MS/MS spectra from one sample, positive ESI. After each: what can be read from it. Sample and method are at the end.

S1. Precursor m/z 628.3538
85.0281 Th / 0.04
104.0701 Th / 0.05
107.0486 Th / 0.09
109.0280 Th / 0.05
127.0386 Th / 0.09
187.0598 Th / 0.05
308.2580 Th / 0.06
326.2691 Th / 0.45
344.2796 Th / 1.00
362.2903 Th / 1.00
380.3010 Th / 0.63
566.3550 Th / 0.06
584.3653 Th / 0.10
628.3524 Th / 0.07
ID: Ion formula probably C28H54NO14+. Eluted at 8.4 min.

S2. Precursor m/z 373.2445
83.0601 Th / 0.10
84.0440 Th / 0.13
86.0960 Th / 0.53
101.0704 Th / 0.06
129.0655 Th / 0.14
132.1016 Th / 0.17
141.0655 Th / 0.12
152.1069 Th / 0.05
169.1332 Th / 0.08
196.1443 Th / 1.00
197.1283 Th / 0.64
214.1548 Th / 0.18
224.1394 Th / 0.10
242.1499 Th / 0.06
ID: Tentatively Gln-Leu-Ile, CCC(C)C(NC(=O)C(CC(C)C)NC(=O)C(N)CCC(N)=O)C(=O)O or a related isomer (C17H32N4O5, [M+H]+). Eluted at 8.6 min.
Fragment ions: m/z 83.0601 C4H7N2+; m/z 84.0440 C4H6NO+; m/z 86.0960 C5H12N+; m/z 101.0704 C4H9N2O+; m/z 129.0655 C5H9N2O2+; m/z 132.1016 C6H14NO2+; m/z 141.0655 C6H9N2O2+; m/z 152.1069 C9H14NO+; m/z 169.1332 C9H17N2O+; m/z 196.1443 C10H18N3O+; m/z 197.1283 C10H17N2O2+; m/z 214.1548 C10H20N3O2+; m/z 224.1394 C11H18N3O2+; m/z 242.1499 C11H20N3O3+
Ranked candidates for C17H32N4O5 [M+H]+: Gln-Ile-Leu, CCC(C)C(NC(=O)C(N)CCC(N)=O)C(=O)NC(CC(C)C)C(=O)O, p=0.13; Gln-Leu-Leu, CC(C)CC(NC(=O)C(CC(C)C)NC(=O)C(N)CCC(N)=O)C(=O)O, p=0.12; Gln-Leu-Ile, CCC(C)C(NC(=O)C(CC(C)C)NC(=O)C(N)CCC(N)=O)C(=O)O, p=0.08; Gln-Ile-Ile, CCC(C)C(NC(=O)C(NC(=O)C(N)CCC(N)=O)C(C)CC)C(=O)O, p=0.06; other, p=0.61

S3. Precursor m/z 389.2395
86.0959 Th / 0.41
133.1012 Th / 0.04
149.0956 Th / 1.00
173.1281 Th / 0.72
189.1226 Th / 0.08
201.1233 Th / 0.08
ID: Likely formula C17H32N4O6 ([M+H]+, ion C17H33N4O6+). Eluted at 8.3 min.
Fragment ions: m/z 86.0959 C5H12N+; m/z 149.0956 C10H13O+; m/z 173.1281 C8H17N2O2+; m/z 189.1226 C8H17N2O3+; m/z 201.1233 C9H17N2O3+

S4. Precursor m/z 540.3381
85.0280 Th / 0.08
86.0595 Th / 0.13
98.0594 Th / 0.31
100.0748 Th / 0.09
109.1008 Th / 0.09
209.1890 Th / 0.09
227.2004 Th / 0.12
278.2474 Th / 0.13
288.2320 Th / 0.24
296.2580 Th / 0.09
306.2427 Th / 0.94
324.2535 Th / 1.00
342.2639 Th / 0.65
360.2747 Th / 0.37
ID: Ion formula probably C25H50NO11+. Eluted at 8.4 min.

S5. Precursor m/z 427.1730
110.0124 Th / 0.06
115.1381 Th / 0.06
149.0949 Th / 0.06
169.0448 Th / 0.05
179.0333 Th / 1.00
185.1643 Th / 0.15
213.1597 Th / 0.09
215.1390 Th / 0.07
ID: Likely formula C19H32O8 ([M+K]+, ion C19H32KO8+). Another ion of the same compound would help confirm this. Eluted at 8.6 min.
Fragment ions: m/z 149.0949 C10H13O+; m/z 179.0333 C9H7O4+

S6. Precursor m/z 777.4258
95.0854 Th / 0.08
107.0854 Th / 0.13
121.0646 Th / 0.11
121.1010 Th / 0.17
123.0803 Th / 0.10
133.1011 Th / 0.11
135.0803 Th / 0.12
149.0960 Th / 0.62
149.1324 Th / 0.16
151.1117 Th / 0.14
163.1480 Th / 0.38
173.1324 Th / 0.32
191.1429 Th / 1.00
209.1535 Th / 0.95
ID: Low-mass fragments fit 163.1480 C12H19+, 151.1117 C10H15O+, 149.1324 C11H17+, 149.0960 C10H13O+, 135.0803 C9H11O+, 133.1011 C10H13+, 123.0803 C8H11O+, 121.1010 C9H13+, 121.0646 C8H9O+, 107.0854 C8H11+, 95.0854 C7H11+. No formula scored well. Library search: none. Eluted at 8.6 min.

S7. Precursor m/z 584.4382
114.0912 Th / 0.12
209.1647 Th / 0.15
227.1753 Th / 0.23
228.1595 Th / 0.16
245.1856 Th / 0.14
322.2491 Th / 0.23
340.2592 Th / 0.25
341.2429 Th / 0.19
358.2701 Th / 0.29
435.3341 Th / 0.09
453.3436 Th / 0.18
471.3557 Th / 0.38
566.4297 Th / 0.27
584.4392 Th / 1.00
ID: Likely NCCCCCC(=O)NCCCCCC(=O)NCCCCCC(=O)NCCCCCC(=O)NCCCCCC(=O)O (C30H57N5O6, [M+H]+). Eluted at 8.5 min.
Fragment ions: m/z 114.0912 C6H12NO+ (piece *C(=O)CCCCCN); m/z 209.1647 C12H21N2O+; m/z 227.1753 C12H23N2O2+ (piece *C(=O)CCCCCNC(=O)CCCCCN); m/z 228.1595 C12H22NO3+ (piece *CCCCCC(=O)NCCCCCC(=O)O); m/z 245.1856 C12H25N2O3+ (piece *NCCCCCC(=O)NCCCCCC(=O)O); m/z 322.2491 C20H34O3+•; m/z 340.2592 C18H34N3O3+ (piece *C(=O)CCCCCNC(=O)CCCCCNC(=O)CCCCCN); m/z 341.2429 C18H33N2O4+ (piece *CCCCCC(=O)NCCCCCC(=O)NCCCCCC(=O)O); m/z 471.3557 C29H47N2O3+; m/z 584.4392 precursor
Ranked candidates for C30H57N5O6 [M+H]+: NCCCCCC(=O)NCCCCCC(=O)NCCCCCC(=O)NCCCCCC(=O)NCCCCCC(=O)O, p=0.73; other, p=0.27

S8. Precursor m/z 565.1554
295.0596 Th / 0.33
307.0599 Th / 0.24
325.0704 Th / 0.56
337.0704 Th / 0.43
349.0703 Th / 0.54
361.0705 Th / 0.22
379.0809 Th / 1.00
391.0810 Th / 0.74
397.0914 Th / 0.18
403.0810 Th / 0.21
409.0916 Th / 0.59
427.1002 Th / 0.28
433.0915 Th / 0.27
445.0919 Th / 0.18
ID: The ion is C26H29O14+. Eluted at 8.4 min.

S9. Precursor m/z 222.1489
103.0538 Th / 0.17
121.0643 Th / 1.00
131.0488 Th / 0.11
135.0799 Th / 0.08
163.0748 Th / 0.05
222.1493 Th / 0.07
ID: Likely [(2S)-1-methoxy-1-oxo-3-phenylpropan-2-yl]-trimethylazanium, COC(=O)C(Cc1ccccc1)[N+](C)(C)C (C13H20NO2, [M]+). Eluted at 8.6 min.
Fragment ions: m/z 103.0538 C8H7+; m/z 121.0643 C8H9O+; m/z 135.0799 C9H11O+ (C4H9NO lost); m/z 163.0748 C10H11O2+ (piece *C(Cc1ccccc1)C(=O)OC); m/z 222.1493 precursor
Ranked candidates for C13H20NO2 [M]+: [(2S)-1-methoxy-1-oxo-3-phenylpropan-2-yl]-trimethylazanium, COC(=O)C(Cc1ccccc1)[N+](C)(C)C, p=0.72; other, p=0.28

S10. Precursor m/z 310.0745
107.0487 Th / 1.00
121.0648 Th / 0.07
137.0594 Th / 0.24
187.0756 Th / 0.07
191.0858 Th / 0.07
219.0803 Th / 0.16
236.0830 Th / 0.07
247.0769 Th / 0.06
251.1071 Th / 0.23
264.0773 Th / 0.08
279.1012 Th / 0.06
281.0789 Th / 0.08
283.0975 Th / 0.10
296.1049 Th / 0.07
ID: Low-mass fragments fit 137.0594 C8H9O2+, 121.0648 C8H9O+, 107.0487 C7H7O+. Formula candidates: C14H16NO5S+ (36% of fragment height). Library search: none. Eluted at 8.5 min.

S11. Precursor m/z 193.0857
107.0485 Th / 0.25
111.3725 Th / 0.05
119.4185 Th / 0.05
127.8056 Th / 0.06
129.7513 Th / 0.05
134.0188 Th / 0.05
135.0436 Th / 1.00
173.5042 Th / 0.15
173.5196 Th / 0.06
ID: Likely formula C11H12O3 ([M+H]+, ion C11H13O3+). Eluted at 8.4 min.
Fragment ions: m/z 107.0485 C7H7O+ (C4H6O2 lost); m/z 135.0436 C8H7O2+ (C3H6O lost)
Ranked candidates for C11H12O3 [M+H]+: Piperonyl acetone, CC(=O)CCc1ccc2c(c1)OCO2, p=0.34; Helional, CC(C=O)Cc1ccc2c(c1)OCO2, p=0.05; other, p=0.61

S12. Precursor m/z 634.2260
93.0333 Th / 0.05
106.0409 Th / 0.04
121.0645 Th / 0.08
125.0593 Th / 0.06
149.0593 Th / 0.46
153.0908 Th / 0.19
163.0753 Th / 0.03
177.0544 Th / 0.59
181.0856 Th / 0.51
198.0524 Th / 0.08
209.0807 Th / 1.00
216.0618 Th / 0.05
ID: Low-mass fragments fit 153.0908 C9H13O2+, 125.0593 C7H9O2+, 121.0645 C8H9O+, 93.0333 C6H5O+. Formula candidates: C32H37NNaO11+ (88% of fragment height). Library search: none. Eluted at 8.5 min.

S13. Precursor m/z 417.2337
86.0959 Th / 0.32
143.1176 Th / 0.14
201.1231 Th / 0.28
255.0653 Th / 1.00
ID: Low-mass fragments fit 143.1176 C7H15N2O+, 86.0959 C5H12N+. No formula scored well. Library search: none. Eluted at 8.5 min.

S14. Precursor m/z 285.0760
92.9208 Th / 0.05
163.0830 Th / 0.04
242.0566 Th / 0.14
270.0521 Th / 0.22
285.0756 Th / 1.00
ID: The ion is C16H13O5+. Eluted at 8.4 min.
Fragment ions: m/z 242.0566 C14H10O4+•; m/z 270.0521 C15H10O5+•; m/z 285.0756 precursor
Ranked candidates for C16H13O5 [M]+: 2-(3-hydroxy-4-methoxyphenyl)chromenylium-5,7-diol, COc1ccc(-c2ccc3c(O)cc(O)cc3[o+]2)cc1O, p=0.21; other, p=0.79

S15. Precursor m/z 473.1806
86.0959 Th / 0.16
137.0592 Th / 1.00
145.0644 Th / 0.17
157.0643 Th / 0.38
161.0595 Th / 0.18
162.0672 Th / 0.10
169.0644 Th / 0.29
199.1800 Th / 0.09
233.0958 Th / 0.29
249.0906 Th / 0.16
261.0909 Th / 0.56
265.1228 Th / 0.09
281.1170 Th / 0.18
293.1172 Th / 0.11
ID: Losses from the precursor: C6H12O6 to 293.1172. Low-mass fragments fit 137.0592 C8H9O2+, 86.0959 C5H12N+. No formula scored well. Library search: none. Eluted at 8.4 min.

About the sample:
Source: Sorghum bicolor
Acquired on: Orbitrap Fusion
Strain: accession PI56
Material: root
Method: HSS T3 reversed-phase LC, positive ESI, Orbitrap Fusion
Title: Sorghum Root Metabolomics
Repository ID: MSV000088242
